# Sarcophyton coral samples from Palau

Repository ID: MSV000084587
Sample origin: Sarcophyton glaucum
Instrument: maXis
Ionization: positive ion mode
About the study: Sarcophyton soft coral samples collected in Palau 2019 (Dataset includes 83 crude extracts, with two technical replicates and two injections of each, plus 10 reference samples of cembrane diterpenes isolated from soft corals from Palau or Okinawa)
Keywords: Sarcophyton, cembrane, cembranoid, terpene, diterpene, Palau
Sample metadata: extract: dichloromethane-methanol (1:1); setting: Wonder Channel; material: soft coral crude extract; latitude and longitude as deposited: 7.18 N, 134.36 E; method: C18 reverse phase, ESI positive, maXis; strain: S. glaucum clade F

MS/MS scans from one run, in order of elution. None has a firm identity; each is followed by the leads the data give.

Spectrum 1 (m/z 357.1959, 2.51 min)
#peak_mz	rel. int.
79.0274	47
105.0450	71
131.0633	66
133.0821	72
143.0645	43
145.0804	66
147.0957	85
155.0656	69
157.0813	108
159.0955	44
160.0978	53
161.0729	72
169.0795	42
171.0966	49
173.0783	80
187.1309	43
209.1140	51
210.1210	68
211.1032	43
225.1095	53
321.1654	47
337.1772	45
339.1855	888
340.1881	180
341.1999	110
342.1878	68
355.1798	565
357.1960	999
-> Losses from the precursor: H2O to 339.1855. Formula candidates: C24H25N2O+ (30% of fragment height). The first would be C24H24N2O as [M+H]+. Under C24H25N2O+: fragment formulas: 339.1855 C24H23N2+, 105.0450 C6H5N2+. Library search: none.

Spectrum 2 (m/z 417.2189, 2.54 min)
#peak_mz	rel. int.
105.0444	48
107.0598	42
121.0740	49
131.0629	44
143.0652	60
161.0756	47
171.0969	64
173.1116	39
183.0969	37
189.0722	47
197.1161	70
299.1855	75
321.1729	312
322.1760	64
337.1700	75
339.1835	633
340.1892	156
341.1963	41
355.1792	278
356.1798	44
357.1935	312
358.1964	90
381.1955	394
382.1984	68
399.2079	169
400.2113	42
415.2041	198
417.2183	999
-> Losses from the precursor: H2O to 399.2079. Small ions: 107.0598 C6H7N2+, 105.0444 C6H5N2+. No confident formula. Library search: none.

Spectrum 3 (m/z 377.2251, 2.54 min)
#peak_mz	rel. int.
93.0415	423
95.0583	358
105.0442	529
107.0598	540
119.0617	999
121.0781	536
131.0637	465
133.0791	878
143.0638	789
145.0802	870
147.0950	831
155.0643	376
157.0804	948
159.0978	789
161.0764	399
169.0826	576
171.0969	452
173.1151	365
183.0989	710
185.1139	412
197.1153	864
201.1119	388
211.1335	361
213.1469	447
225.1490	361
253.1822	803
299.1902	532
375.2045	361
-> Small ions: 107.0598 C6H7N2+, 105.0442 C6H5N2+. No confident formula. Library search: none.

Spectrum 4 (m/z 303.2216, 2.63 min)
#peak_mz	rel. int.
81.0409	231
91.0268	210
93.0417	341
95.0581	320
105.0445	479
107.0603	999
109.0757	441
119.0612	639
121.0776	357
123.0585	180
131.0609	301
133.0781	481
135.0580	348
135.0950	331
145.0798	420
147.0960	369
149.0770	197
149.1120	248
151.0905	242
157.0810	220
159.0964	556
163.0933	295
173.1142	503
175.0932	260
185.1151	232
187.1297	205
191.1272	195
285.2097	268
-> Losses from the precursor: H2O to 285.2097. No confident formula. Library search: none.

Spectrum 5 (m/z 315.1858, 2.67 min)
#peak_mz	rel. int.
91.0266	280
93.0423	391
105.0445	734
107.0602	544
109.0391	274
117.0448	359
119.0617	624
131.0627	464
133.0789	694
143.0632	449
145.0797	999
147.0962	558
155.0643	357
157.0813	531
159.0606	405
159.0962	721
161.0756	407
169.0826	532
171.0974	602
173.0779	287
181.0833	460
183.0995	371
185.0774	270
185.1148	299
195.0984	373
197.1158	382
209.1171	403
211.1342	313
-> Small ions: 117.0448 C7H5N2+, 109.0391 C5H5N2O+, 107.0602 C6H7N2+, 105.0445 C6H5N2+. No confident formula. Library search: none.

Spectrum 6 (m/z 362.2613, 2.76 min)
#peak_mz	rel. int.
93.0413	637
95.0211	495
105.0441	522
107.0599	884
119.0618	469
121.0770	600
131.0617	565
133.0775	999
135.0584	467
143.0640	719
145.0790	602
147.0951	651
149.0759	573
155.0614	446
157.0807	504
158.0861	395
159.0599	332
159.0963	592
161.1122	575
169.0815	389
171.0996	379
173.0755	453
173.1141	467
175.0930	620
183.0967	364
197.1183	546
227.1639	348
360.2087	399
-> Small ions: 107.0599 C6H7N2+. No confident formula. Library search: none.

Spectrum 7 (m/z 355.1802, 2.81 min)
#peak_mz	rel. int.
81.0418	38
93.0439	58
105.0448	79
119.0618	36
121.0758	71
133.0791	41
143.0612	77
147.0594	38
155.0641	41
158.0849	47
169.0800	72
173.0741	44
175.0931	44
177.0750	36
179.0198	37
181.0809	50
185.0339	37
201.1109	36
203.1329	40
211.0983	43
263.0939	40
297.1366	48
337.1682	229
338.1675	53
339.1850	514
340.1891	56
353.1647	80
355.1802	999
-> Losses from the precursor: H2O to 337.1682. Small ions: 121.0758 C7H9N2+, 105.0448 C6H5N2+. Formula candidates: C16H27N4O3S+ (57% of fragment height). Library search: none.

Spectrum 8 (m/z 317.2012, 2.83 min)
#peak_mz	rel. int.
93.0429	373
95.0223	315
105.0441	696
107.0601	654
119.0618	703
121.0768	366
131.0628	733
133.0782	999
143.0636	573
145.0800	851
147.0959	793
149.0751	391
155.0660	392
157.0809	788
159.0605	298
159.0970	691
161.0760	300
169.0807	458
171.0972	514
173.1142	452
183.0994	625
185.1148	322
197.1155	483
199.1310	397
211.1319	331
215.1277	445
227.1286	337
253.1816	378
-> Small ions: 107.0601 C6H7N2+. No confident formula. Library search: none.

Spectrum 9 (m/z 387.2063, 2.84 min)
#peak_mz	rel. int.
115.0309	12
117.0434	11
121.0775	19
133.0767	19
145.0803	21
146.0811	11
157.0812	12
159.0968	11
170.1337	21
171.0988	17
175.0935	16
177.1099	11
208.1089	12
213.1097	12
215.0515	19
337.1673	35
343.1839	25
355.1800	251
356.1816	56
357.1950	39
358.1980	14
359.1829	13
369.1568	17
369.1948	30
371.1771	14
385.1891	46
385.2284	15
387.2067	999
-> Losses from the precursor: H2O to 369.1948, CH2O to 357.1950, CH4O to 355.1800. No confident formula. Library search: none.

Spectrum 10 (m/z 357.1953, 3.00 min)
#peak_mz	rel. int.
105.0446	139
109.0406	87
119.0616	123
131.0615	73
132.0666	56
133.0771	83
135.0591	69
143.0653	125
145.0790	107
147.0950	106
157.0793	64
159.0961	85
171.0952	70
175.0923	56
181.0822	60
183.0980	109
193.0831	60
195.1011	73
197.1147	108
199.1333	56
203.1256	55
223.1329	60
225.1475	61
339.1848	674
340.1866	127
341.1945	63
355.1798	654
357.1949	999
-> Losses from the precursor: H2O to 339.1848. Small ions: 105.0446 C6H5N2+. No confident formula. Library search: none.

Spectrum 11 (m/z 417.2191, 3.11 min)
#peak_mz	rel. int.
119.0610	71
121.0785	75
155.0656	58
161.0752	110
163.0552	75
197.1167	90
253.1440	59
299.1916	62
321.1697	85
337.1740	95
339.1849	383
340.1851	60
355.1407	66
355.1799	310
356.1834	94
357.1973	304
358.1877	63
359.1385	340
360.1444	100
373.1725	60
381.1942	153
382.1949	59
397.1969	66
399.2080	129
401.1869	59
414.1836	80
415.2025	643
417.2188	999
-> Losses from the precursor: H2O to 399.2080, C2H4O2 to 357.1973. No confident formula. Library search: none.

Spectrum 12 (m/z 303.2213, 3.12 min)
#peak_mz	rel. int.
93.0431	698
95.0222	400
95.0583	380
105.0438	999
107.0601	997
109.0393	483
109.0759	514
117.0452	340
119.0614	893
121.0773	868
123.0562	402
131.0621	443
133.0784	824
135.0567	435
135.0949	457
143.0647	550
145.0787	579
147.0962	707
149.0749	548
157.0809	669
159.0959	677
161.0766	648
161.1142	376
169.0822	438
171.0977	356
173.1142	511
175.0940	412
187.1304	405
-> No confident formula. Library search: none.

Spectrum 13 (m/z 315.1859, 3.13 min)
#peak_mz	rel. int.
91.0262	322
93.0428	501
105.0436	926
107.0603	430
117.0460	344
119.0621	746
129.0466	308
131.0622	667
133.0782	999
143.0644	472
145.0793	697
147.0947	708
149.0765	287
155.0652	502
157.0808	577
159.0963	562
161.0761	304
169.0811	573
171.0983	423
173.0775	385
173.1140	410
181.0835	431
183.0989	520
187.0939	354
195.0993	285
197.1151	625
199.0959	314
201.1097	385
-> Small ions: 107.0603 C6H7N2+. No confident formula. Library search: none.

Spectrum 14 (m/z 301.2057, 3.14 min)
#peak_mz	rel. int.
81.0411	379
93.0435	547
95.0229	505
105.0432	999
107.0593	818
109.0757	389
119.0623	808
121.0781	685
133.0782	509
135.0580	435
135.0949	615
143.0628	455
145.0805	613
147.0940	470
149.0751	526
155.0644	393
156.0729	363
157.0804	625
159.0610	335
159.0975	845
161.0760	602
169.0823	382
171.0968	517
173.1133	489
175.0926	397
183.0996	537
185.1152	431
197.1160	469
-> Small ions: 109.0757 C6H9N2+. No confident formula. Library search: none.

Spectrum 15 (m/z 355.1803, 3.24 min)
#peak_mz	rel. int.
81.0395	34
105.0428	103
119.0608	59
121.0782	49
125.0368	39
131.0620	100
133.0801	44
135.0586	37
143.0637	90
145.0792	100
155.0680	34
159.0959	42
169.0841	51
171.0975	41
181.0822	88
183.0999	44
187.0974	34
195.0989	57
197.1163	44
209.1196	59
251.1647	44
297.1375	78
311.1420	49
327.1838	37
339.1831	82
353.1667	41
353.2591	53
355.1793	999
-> Losses from the precursor: CO to 327.1838. Small ions: 119.0608 C7H7N2+. No confident formula. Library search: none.

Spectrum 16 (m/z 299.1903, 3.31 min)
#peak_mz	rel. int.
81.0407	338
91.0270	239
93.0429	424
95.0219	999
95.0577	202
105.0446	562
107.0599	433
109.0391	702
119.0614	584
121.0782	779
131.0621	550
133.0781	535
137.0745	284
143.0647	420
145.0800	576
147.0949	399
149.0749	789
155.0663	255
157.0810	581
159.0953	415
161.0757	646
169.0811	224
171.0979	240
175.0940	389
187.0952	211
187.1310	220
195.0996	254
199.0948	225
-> Small ions: 109.0391 C5H5N2O+, 107.0599 C6H7N2+. No confident formula. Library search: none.

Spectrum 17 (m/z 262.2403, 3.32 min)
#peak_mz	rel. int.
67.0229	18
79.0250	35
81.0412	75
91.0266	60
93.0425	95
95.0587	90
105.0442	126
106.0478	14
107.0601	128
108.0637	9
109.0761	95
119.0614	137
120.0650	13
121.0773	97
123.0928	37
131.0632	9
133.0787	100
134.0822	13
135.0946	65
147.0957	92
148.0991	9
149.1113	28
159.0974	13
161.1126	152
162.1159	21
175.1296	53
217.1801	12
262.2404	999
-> No confident formula. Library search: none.

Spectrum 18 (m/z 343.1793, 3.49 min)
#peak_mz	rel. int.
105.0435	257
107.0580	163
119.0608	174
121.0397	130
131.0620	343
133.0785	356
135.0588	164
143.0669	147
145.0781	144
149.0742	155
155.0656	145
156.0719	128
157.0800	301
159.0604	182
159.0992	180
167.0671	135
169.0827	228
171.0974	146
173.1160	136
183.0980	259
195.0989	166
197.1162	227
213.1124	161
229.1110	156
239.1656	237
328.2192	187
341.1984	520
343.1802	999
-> Small ions: 119.0608 C7H7N2+. No confident formula. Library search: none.

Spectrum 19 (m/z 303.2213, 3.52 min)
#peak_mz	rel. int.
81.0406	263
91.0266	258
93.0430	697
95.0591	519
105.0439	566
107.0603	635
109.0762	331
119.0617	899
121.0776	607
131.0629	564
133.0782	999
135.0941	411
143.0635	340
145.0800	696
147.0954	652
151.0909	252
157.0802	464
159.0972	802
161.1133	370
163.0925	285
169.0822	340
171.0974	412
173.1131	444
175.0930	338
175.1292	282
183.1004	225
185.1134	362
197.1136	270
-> No confident formula. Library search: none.
